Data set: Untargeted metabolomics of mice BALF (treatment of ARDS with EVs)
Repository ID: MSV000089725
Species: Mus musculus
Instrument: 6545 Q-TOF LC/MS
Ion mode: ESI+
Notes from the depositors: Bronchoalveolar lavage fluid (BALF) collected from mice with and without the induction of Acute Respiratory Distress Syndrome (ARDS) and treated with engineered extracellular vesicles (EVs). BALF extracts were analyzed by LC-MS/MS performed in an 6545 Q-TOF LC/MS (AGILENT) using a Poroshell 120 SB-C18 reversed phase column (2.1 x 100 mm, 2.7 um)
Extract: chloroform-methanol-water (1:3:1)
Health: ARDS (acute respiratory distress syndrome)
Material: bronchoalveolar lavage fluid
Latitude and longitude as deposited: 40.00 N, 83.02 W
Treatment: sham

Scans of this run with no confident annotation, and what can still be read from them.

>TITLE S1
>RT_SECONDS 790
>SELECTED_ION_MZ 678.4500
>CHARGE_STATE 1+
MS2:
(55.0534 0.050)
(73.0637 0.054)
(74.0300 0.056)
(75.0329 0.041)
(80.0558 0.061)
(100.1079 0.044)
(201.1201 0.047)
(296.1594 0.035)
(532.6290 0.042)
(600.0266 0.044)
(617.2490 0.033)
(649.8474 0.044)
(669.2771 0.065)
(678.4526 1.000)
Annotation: No confident match or formula.

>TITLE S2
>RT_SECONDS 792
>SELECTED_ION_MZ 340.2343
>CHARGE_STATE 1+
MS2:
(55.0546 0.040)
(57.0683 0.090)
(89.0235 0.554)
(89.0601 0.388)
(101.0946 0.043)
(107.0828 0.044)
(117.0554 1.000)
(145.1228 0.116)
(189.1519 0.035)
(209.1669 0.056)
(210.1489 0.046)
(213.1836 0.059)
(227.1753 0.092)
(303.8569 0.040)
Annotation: [M+NH4]+ of C15H30O7, probably 2-[2-[2-(2-butoxyethoxy)ethoxy]ethoxy]ethyl ethyl carbonate, CCCCOCCOCCOCCOCCOC(=O)OCC. Class: Organic carbonic acids and derivatives.
Ranked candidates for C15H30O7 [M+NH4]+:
  2-[2-[2-(2-butoxyethoxy)ethoxy]ethoxy]ethyl ethyl carbonate, CCCCOCCOCCOCCOCCOC(=O)OCC: 72%
  none of these: 28%
Peak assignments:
  m/z 55.0546 C4H7+
  m/z 89.0235 C3H5O3+
  m/z 89.0601 C4H9O2+
  m/z 117.0554 C5H9O3+ (*CCOC(=O)OCC)
  m/z 145.1228 C8H17O2+ (*CCOCCOCCCC)
  m/z 210.1489 C12H20NO2+ loss of C3H14O5

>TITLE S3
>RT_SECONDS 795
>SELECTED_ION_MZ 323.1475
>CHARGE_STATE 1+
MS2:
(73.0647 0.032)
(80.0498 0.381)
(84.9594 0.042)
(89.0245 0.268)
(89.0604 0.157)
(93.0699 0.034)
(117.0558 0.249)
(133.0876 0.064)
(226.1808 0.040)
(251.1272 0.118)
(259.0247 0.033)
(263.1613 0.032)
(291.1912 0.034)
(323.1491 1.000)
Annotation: Unknown.

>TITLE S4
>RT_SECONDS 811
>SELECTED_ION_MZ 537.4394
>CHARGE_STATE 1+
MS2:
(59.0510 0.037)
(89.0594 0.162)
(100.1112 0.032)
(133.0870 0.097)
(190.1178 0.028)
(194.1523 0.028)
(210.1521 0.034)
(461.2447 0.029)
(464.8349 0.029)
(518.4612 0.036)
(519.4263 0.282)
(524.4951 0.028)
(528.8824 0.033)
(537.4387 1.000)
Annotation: Neutral losses: H2O to 519.4263.

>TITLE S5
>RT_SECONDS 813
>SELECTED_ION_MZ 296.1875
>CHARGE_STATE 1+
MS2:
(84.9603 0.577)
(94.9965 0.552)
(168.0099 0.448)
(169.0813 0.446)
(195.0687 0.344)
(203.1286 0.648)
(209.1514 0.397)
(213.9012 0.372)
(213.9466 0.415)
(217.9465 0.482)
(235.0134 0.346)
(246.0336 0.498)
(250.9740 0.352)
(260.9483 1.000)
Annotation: Unassigned.

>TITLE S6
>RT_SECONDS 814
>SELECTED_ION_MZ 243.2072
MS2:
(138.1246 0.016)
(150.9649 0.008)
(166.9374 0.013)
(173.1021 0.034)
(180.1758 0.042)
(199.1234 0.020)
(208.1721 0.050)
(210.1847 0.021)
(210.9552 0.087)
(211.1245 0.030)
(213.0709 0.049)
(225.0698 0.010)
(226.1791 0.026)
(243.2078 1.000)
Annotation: Tentative composition C13H27N2O2+. Another ion of the same compound would help confirm this.

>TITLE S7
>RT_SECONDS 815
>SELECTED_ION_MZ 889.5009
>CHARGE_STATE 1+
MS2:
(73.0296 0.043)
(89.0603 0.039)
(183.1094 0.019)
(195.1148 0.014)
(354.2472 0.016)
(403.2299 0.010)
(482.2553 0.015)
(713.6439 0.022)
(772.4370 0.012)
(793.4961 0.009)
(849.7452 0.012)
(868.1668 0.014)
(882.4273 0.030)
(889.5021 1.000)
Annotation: Unassigned.

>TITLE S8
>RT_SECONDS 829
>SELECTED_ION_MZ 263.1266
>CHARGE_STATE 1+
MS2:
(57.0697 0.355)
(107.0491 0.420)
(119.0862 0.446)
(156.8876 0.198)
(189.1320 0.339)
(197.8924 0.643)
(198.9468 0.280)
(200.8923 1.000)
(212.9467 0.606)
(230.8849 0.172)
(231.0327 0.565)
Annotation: Unknown.

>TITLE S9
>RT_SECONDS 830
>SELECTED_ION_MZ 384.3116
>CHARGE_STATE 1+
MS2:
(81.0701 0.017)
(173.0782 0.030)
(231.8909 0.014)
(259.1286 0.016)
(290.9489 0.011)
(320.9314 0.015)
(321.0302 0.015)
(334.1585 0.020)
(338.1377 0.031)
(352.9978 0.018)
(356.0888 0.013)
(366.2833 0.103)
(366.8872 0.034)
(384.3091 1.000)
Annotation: Tentative composition C20H43NNaO4+. Another ion of the same compound would help confirm this.

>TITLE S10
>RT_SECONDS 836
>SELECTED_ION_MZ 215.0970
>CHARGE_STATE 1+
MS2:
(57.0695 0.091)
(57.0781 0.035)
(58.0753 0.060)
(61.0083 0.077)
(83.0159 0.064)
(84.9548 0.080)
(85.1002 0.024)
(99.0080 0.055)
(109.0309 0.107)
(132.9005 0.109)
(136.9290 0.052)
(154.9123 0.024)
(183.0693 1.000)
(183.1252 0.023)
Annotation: Neutral losses: CH4O to 183.0693.

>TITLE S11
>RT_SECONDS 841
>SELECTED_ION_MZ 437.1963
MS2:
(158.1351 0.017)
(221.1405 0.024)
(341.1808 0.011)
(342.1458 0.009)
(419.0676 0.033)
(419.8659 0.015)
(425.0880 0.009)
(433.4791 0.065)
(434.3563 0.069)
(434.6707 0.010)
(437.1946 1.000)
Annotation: Tentative composition C24H30NaO6+. Another ion of the same compound would help confirm this.

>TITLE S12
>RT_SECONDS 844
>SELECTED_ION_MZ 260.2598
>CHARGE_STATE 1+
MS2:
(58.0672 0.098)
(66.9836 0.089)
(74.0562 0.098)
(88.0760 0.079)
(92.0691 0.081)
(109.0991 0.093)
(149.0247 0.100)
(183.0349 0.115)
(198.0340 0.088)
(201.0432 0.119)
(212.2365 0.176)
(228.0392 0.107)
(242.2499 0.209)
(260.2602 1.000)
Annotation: Ion formula C15H34NO2+; adduct and structure open.

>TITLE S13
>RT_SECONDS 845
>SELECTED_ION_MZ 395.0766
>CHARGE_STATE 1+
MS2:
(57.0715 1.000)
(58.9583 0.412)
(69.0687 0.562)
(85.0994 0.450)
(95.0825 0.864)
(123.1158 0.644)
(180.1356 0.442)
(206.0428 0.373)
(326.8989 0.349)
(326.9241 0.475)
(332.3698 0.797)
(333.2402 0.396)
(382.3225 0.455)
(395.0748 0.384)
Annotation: Tentative composition C19H16NaO8+. A better scan would help confirm this. Some main peaks are unassigned, so the spectrum may be mixed.

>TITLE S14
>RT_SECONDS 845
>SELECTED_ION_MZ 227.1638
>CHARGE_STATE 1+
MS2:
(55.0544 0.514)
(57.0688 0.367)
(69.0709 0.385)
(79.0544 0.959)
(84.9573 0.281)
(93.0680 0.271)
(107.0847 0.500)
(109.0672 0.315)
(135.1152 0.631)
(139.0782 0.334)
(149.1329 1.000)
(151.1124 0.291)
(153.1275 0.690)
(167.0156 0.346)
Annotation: [M+H]+ of C13H22O3; a weak lead is Methyl dihydrojasmonate, CCCCCC1C(=O)CCC1CC(=O)OC or something close to it.

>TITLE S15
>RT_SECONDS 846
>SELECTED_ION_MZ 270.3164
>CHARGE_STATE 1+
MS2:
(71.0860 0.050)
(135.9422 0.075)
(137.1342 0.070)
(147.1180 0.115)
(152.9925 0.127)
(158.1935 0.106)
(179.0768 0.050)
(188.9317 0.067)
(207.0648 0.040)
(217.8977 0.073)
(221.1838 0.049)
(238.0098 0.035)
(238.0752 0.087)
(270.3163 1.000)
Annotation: Tentative composition C18H40N+.
